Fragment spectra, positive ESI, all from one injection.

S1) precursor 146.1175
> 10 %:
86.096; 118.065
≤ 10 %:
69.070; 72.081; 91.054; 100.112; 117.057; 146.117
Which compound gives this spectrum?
Ion formula C7H16NO2+; adduct and structure open. Much of the strong signal is not assigned to this ion. tR 3.0 min.

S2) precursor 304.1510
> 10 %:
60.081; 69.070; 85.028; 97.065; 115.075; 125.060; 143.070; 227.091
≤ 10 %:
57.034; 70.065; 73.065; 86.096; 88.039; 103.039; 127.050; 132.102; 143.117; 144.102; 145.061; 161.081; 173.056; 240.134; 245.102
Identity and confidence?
Ion C12H22N3O6+, likely [M+H]+ of C12H21N3O6; structure open. This scan alone may not settle the call. tR 3.0 min.
Annotated peaks: 60.081 C3H10N+; 69.070 C5H9+; 73.065 C4H9O+; 85.028 C4H5O2+; 86.096 C5H12N+; 97.065 C6H9O+; 115.075 C6H11O2+; 125.060 C7H9O2+; 143.070 C7H11O3+; 144.102 C7H14NO2+; 227.091 C11H15O5+ loss of CH7N3O; 245.102 C11H17O6+ loss of CH5N3

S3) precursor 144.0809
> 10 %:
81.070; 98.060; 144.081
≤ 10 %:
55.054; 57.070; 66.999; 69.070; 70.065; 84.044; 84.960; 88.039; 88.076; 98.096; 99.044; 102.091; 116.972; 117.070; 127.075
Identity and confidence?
Ion formula C10H10N+; adduct and structure open. Possibly formed in the source. tR 3.0 min.

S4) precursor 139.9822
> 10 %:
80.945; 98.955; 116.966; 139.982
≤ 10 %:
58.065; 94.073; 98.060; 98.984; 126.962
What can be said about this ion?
Likely inorganic or metal-containing ion. tR 3.0 min.

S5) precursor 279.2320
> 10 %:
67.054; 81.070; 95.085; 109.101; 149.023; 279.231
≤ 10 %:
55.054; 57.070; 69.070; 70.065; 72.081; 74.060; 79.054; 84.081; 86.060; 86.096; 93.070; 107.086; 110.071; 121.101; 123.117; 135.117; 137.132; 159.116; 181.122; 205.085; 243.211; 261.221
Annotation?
Ion formula C18H31O2+; adduct and structure open. Much of the strong signal is not assigned to this ion. tR 3.1 min.

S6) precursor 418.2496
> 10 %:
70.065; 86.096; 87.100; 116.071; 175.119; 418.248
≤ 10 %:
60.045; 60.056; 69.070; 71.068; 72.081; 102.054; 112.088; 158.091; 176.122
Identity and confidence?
Ion C17H33N6O6+, likely [M+H]+ of C17H32N6O6; structure open. What was isolated is the M+1 isotope of that ion. tR 3.1 min.

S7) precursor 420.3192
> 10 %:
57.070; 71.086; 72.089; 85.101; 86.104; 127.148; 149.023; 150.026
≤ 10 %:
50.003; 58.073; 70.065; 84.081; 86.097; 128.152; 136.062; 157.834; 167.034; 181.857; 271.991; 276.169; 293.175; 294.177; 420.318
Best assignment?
Tentative composition C26H43O4+. What was isolated is the M+1 isotope of that ion. tR 3.1 min.

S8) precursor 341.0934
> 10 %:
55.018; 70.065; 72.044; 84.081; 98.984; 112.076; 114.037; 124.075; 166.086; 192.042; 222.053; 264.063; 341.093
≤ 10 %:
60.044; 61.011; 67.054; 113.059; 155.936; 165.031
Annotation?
Tentative composition C11H22N2O6PS+. This ion alone may not settle the call. tR 3.1 min.
Annotated peaks: 55.018 C3H3O+; 60.044 C2H6NO+; 61.011 C2H5S+; 67.054 C5H7+; 70.065 C4H8N+; 72.044 C3H6NO+; 84.081 C5H10N+; 98.984 H4O4P+; 112.076 C6H10NO+; 113.059 C6H9O2+; 114.037 C5H8NS+; 124.075 C7H10NO+; 165.031 C5H10O4P+; 166.086 C9H12NO2+; 192.042 C6H11NO4P+; 222.053 C7H13NO5P+; 264.063 C9H15NO6P+ loss of C2H7NS; 341.093 C11H22N2O6PS+ precursor

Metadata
Species: Mus musculus
Mass spectrometer: Q Exactive
Study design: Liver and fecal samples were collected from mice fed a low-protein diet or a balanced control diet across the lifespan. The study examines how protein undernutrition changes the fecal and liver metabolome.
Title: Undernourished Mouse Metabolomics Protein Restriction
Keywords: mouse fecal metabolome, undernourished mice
